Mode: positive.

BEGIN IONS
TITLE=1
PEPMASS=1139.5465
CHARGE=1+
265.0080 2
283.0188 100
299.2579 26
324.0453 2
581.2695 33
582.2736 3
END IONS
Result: Tentatively the lipid LPI 15:0 (C24H47O12P, [2M+Na]+). This ion alone may not settle the call. Retention 403 s.
Assigned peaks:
- m/z 299.2579 C18H35O3+
- m/z 283.0188 C6H13NaO9P+

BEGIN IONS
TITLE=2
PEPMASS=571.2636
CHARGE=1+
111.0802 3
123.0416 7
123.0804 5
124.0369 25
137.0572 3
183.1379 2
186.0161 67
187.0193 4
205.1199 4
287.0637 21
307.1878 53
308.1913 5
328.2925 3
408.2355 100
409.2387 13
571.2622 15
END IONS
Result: Tentatively Antimycin A, CCCCCCC1C(=O)OC(C)C(NC(=O)c2cccc(NC=O)c2O)C(=O)OC(C)C1OC(=O)CC(C)C (C28H40N2O9, [M+Na]+). Class: Benzene and substituted derivatives. Retention 445 s.
Ranked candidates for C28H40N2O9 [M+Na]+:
- 0.63 Antimycin A, CCCCCCC1C(=O)OC(C)C(NC(=O)c2cccc(NC=O)c2O)C(=O)OC(C)C1OC(=O)CC(C)C
- 0.14 Antimycin A1a, CCCCCCC1C(=O)OC(C)C(NC(=O)c2cccc(NC=O)c2O)C(=O)OC(C)C1OC(=O)C(C)CC
- 0.03 CCCCCCC1C(=O)OC(C)C(NC(=O)c2cccc(NC=O)c2O)C(=O)OC(C)C1C(C)(CC)C(=O)O
- 0.20 something else
Assigned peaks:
- m/z 571.2622 C28H40N2NaO9+ precursor
- m/z 408.2355 C20H35NNaO6+
- m/z 287.0637 C12H12N2NaO5+
- m/z 186.0161 C8H5NNaO3+
- m/z 124.0369 C4H7NNaO2+
- m/z 123.0804 C8H11O+
- m/z 123.0416 C5H8NaO2+

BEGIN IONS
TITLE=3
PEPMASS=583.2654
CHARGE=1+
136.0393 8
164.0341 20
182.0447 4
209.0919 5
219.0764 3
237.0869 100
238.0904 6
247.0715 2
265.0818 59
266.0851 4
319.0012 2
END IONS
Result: Best ion formula, uncertain: C31H39N2O9+. Class: Benzene and substituted derivatives. Retention 474 s.
Assigned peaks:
- m/z 265.0818 C12H13N2O5+
- m/z 237.0869 C11H13N2O4+
- m/z 209.0919 C10H13N2O3+
- m/z 182.0447 C8H8NO4+
- m/z 164.0341 C8H6NO3+
- m/z 136.0393 C7H6NO2+

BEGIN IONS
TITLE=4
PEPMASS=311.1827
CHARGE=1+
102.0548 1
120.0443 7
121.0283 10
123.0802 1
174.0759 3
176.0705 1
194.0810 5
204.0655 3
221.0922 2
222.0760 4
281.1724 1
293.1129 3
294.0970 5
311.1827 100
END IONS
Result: Best ion formula, uncertain: C15H28NaO5+. This ion alone may not settle the call. Retention 154 s.

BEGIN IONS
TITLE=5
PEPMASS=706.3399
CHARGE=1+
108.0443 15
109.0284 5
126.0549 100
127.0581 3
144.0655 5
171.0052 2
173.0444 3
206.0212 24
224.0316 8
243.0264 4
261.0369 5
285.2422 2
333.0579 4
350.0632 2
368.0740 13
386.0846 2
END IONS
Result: Formula candidates: C29H57NO16P+ 0.20. Retention 357 s.

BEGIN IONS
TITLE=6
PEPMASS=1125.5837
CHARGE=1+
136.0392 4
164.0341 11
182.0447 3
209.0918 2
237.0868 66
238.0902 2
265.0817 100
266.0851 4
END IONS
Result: [2M+H]+ of C29H42N2O9; a weak lead is CCCCCCCC1C(=O)OC(C)C(NC(=O)c2cccc(NC=O)c2O)C(=O)OC(C)C1OC(=O)CC(C)C or something close to it. Class: Benzene and substituted derivatives. This ion alone may not settle the call. Retention 492 s.
Assigned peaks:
- m/z 265.0817 C12H13N2O5+
- m/z 237.0868 C11H13N2O4+
- m/z 164.0341 C8H6NO3+

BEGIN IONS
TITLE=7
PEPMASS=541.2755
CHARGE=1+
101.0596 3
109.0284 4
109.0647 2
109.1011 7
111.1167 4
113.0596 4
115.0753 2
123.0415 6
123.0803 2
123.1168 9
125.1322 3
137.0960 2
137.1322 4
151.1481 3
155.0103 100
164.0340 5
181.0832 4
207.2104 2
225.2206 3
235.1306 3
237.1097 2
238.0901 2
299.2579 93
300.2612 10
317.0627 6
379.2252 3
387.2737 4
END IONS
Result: Small ions: 123.1168 C9H15+, 109.1011 C8H13+. Retention 401 s.

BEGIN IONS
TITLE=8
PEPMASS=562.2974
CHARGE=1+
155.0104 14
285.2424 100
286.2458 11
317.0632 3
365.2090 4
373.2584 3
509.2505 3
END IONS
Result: Tentatively the lipid LPI 14:0 (C23H45O12P, [M+NH4]+). Retention 392 s.
Assigned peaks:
- m/z 365.2090 C17H34O6P+
- m/z 285.2424 C17H33O3+
- m/z 155.0104 C3H8O5P+

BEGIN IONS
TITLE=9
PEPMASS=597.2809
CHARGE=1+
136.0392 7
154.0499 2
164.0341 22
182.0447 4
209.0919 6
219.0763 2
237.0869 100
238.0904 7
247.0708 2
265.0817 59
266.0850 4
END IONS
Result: Best ion formula, uncertain: C32H41N2O9+. Class: Benzene and substituted derivatives. Retention 484 s.
Ranked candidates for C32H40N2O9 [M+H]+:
- 0.13 CCCCCC(C)CC1C(=O)OC(C)C(NC(=O)c2cccc(NC=O)c2O)C(=O)OC(C)C1OC(=O)c1ccccc1 (in silico)
- 0.87 something else
Assigned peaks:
- m/z 265.0817 C12H13N2O5+
- m/z 237.0869 C11H13N2O4+
- m/z 209.0919 C10H13N2O3+
- m/z 182.0447 C8H8NO4+
- m/z 164.0341 C8H6NO3+
- m/z 136.0392 C7H6NO2+

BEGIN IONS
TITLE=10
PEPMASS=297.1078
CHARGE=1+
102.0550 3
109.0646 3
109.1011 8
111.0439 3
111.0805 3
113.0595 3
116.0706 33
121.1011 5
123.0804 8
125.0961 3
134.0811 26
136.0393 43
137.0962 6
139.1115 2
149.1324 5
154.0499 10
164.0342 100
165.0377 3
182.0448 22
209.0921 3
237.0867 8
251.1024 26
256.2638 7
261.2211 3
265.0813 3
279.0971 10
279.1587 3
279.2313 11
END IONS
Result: [M+H]+ of C13H16N2O6; probably COC(=O)C(NC(=O)c1cccc(NC=O)c1O)C(C)O or a near isomer. Class: Benzene and substituted derivatives. Retention 459 s.
Ranked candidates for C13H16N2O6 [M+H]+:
- 0.39 COC(=O)C(NC(=O)c1cccc(NC=O)c1O)C(C)O
- 0.61 something else
Assigned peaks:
- m/z 279.0971 C13H15N2O5+
- m/z 251.1024 C12H15N2O4+
- m/z 237.0867 C11H13N2O4+
- m/z 182.0448 C8H8NO4+
- m/z 164.0342 C8H6NO3+
- m/z 154.0499 C7H8NO3+
- m/z 149.1324 C11H17+
- m/z 137.0962 C9H13O+
- m/z 136.0393 C7H6NO2+
- m/z 134.0811 C5H12NO3+
- m/z 123.0804 C8H11O+
- m/z 121.1011 C9H13+
- m/z 116.0706 C5H10NO2+
- m/z 109.1011 C8H13+

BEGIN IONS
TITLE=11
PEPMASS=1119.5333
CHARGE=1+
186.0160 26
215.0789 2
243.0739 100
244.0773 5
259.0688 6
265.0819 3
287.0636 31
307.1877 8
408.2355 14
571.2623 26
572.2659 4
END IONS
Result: Tentatively Antimycin A, CCCCCCC1C(=O)OC(C)C(NC(=O)c2cccc(NC=O)c2O)C(=O)OC(C)C1OC(=O)CC(C)C (C28H40N2O9, [2M+Na]+). Class: Benzene and substituted derivatives. This ion alone may not settle the call. Retention 483 s.
Assigned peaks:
- m/z 243.0739 C11H12N2NaO3+
- m/z 186.0160 C8H5NNaO3+

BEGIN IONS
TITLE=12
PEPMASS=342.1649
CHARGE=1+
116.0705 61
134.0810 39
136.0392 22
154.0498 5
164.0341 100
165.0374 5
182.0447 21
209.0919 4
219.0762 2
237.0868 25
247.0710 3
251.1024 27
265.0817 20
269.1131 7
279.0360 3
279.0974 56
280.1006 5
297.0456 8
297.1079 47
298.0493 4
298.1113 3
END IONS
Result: Mass differences fit C2H7N to 297.1079, C3H9NO2 to 251.1024. Small ions: 134.0810 C5H12NO3+, 116.0705 C5H10NO2+. Retention 175 s.

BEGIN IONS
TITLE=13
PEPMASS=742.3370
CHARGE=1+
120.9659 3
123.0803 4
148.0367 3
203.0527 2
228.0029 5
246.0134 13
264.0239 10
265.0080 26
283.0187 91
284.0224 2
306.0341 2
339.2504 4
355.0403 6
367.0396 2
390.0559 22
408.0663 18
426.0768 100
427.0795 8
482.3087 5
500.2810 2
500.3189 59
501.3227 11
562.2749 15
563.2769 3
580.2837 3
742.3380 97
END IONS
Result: Mass differences fit C6H12O6 to 562.2749. Formula candidates: C38H52N3O10S+ 0.13. Retention 377 s.

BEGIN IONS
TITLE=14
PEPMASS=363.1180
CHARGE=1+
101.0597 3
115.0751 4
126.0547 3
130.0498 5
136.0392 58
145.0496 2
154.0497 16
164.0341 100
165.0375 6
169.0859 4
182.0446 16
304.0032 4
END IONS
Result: Formula candidates: C17H19N2O7+ 0.51. If right, neutral C17H18N2O7, [M+H]+. Under C17H19N2O7+: peaks explained: 182.0446 C8H8NO4+, 164.0341 C8H6NO3+, 154.0497 C7H8NO3+, 136.0392 C7H6NO2+, 130.0498 C5H8NO3+. Retention 174 s.

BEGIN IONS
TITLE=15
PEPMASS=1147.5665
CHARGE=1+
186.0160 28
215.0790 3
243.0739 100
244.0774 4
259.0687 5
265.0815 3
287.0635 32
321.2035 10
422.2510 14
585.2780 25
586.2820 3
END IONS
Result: [2M+Na]+ of C29H42N2O9; a weak lead is CCCCCCCC1C(=O)OC(C)C(NC(=O)c2cccc(NC=O)c2O)C(=O)OC(C)C1OC(=O)CC(C)C or something close to it. Class: Benzene and substituted derivatives. This ion alone may not settle the call. Retention 491 s.
Assigned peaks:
- m/z 243.0739 C11H12N2NaO3+
- m/z 186.0160 C8H5NNaO3+

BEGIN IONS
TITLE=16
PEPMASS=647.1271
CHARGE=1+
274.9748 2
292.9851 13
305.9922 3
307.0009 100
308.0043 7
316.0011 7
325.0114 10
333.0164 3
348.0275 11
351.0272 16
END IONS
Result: Unassigned. Retention 175 s.

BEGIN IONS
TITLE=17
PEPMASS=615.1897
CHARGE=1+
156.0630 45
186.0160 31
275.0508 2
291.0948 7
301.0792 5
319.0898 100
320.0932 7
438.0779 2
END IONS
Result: Tentatively COC(=O)C(NC(=O)c1cccc(NC=O)c1O)C(C)O (C13H16N2O6, [2M+Na]+). Class: Benzene and substituted derivatives. This ion alone may not settle the call. Retention 175 s.
Assigned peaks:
- m/z 186.0160 C8H5NNaO3+
- m/z 156.0630 C5H11NNaO3+

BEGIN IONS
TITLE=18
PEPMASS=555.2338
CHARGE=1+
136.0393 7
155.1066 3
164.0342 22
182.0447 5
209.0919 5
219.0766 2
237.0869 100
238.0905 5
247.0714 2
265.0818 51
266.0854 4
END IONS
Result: Likely formula C29H34N2O9 ([M+H]+, ion C29H35N2O9+). Class: Benzene and substituted derivatives. Retention 458 s.
Ranked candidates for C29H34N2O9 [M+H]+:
- 0.30 Antimycin A9, CCCCC1C(=O)OC(C)C(NC(=O)c2cccc(NC=O)c2O)C(=O)OC(C)C1OC(=O)Cc1ccccc1
- 0.11 CC(C)CCC1C(=O)OC(C)C(NC(=O)c2cccc(NC=O)c2O)C(=O)OC(C)C1OC(=O)c1ccccc1
- 0.08 splenocin C, CCC(C)C(=O)OC1C(C)OC(=O)C(NC(=O)c2cccc(NC=O)c2O)C(C)OC(=O)C1Cc1ccccc1
- 0.07 CC(C)CC(=O)OC1C(C)OC(=O)C(NC(=O)c2cccc(NC=O)c2O)C(C)OC(=O)C1Cc1ccccc1
- 0.04 splenocin F, CCCCCC1C(=O)OC(C)C(NC(=O)c2cccc(NC=O)c2O)C(=O)OC(C)C1OC(=O)c1ccccc1
- 0.40 something else
Assigned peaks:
- m/z 265.0818 C12H13N2O5+
- m/z 237.0869 C11H13N2O4+
- m/z 209.0919 C10H13N2O3+
- m/z 182.0447 C8H8NO4+
- m/z 164.0342 C8H6NO3+
- m/z 136.0393 C7H6NO2+

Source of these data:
Sample origin: Streptomyces sp.
Instrument: Q Exactive
Study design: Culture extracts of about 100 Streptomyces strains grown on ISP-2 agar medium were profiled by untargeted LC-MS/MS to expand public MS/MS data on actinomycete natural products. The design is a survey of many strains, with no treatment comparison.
This injection: method: C18 reversed phase, positive mode DDA, Q Exactive; material: culture extract; time: 14 days; extract: methanol; medium: ISP-2 agar
Dataset: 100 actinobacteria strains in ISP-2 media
